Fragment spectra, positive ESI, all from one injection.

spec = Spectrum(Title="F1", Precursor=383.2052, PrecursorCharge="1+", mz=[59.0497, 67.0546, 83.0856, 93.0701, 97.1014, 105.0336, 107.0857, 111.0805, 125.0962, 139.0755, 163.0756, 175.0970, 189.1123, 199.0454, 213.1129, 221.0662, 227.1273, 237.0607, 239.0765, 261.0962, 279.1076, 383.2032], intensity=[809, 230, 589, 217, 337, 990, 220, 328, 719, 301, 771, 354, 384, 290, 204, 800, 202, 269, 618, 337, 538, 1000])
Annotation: Candidate ion formulas, none certain: C20H31O7+ 0.20. Low-mass fragments fit 125.0962 C8H13O+, 111.0805 C7H11O+, 107.0857 C8H11+, 97.1014 C7H13+, 93.0701 C7H9+, 83.0856 C6H11+, 67.0546 C5H7+, 59.0497 C3H7O+. It comes off at 226 s.

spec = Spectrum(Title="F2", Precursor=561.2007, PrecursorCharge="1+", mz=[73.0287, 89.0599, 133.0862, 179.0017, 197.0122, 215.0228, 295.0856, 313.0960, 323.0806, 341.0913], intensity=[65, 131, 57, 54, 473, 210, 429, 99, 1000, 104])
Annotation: Candidate ion formulas, none certain: C25H39O10P2+ 0.11. Low-mass fragments fit 133.0862 C6H13O3+, 89.0599 C4H9O2+, 73.0287 C3H5O2+. It comes off at 224 s.

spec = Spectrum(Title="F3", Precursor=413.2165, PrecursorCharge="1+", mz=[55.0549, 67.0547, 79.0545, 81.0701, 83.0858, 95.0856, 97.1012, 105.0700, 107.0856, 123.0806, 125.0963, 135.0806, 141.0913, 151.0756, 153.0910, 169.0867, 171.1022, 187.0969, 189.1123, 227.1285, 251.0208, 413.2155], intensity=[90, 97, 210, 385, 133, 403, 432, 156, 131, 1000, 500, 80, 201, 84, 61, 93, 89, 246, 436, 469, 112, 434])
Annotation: Candidate ion formulas, none certain: C21H33O8+ 0.69. Top candidate: [M+H]+ of C21H32O8. If C21H33O8+: fragment formulas: 227.1285 C12H19O4+, 189.1123 C9H17O4+, 187.0969 C9H15O4+, 171.1022 C9H15O3+, 169.0867 C9H13O3+, 153.0910 C9H13O2+, 151.0756 C9H11O2+, 141.0913 C8H13O2+, 135.0806 C9H11O+, 125.0963 C8H13O+, 123.0806 C8H11O+, 107.0856 C8H11+, 105.0700 C8H9+, 97.1012 C7H13+, 95.0856 C7H11+, 83.0858 C6H11+, 81.0701 C6H9+, 79.0545 C6H7+, 67.0547 C5H7+, 55.0549 C4H7+. It comes off at 227 s.

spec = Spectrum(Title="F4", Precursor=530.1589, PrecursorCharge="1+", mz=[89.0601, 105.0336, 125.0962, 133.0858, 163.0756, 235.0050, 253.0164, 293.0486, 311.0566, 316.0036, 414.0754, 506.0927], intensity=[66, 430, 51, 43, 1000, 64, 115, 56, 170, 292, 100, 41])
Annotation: Candidate ion formulas, none certain: C25H28N3O8S+ 0.21. Low-mass fragments fit 125.0962 C8H13O+, 89.0601 C4H9O2+. It comes off at 225 s.

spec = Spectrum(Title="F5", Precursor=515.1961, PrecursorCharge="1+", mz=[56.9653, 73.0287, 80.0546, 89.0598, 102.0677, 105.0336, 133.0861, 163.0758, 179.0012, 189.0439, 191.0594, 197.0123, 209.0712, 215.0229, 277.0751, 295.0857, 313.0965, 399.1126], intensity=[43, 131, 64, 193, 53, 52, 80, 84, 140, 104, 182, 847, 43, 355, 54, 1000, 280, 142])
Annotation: Candidate ion formulas, none certain: C25H31N4O6S+ 0.11. Low-mass fragments fit 133.0861 C6H13O3+, 89.0598 C4H9O2+, 73.0287 C3H5O2+. Often a marker: 89.0598 (polyethylene glycol unit); isomers are possible. It comes off at 228 s.

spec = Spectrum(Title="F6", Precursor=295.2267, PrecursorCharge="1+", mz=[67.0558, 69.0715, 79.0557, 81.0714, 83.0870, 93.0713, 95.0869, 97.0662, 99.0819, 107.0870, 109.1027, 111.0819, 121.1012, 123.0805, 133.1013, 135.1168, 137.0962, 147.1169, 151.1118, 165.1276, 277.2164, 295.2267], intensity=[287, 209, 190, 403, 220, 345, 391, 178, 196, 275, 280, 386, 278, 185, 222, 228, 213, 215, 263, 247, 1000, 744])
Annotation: The ion is C18H31O3+. This scan alone may not settle the call. It comes off at 229 s.

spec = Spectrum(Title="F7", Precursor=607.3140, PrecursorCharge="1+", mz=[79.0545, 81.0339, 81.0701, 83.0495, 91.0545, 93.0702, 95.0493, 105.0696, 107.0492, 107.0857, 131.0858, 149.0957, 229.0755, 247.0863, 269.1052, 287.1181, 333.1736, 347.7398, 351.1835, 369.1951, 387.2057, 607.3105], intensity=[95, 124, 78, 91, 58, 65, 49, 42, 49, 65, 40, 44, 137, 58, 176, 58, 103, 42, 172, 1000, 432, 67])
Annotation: C33H43N4O7+; most likely C33H42N4O7 as [M+H]+. No structure assigned. Class: Tetrapyrroles and derivatives. This scan alone may not settle the call. Confidence 0.86. It comes off at 230 s.
Peak assignments: m/z 79.0545 C6H7+; m/z 81.0339 C5H5O+; m/z 81.0701 C6H9+; m/z 83.0495 C5H7O+; m/z 91.0545 C7H7+; m/z 93.0702 C7H9+; m/z 95.0493 C6H7O+; m/z 105.0696 C8H9+; m/z 107.0492 C7H7O+; m/z 107.0857 C8H11+; m/z 131.0858 C10H11+; m/z 149.0957 C10H13O+; m/z 229.0755 C16H9N2+; m/z 247.0863 C16H11N2O+; m/z 269.1052 C16H15NO3+•; m/z 287.1181 C19H15N2O+; m/z 333.1736 C22H23NO2+•; m/z 351.1835 C22H25NO3+•; m/z 369.1951 C25H25N2O+; m/z 387.2057 C25H27N2O2+; m/z 607.3105 precursor

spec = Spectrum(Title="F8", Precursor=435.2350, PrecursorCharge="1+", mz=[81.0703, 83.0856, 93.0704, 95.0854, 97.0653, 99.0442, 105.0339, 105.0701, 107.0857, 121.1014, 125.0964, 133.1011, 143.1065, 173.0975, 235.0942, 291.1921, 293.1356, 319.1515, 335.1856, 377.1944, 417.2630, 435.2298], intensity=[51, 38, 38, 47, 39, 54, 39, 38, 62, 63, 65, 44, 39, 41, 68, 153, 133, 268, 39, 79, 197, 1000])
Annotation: Low-mass fragments fit 143.1065 C8H15O2+, 133.1011 C10H13+, 125.0964 C8H13O+, 121.1014 C9H13+, 107.0857 C8H11+, 105.0701 C8H9+, 99.0442 C5H7O2+, 97.0653 C6H9O+, 95.0854 C7H11+, 93.0704 C7H9+, 83.0856 C6H11+, 81.0703 C6H9+. It comes off at 229 s.

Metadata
Sample origin: Homo sapiens
MS platform: Q Exactive
Preparation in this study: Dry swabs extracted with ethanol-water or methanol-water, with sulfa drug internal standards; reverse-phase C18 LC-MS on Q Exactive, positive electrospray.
Run details: time: day 4; extract: methanol-water (4:1); treatment: bacteriophage therapy with antibiotics; clinical group: Staphylococcus aureus device infection; method: C18 reverse phase, positive ESI, Q Exactive; material: saliva swab
Dataset: Bacteriophage
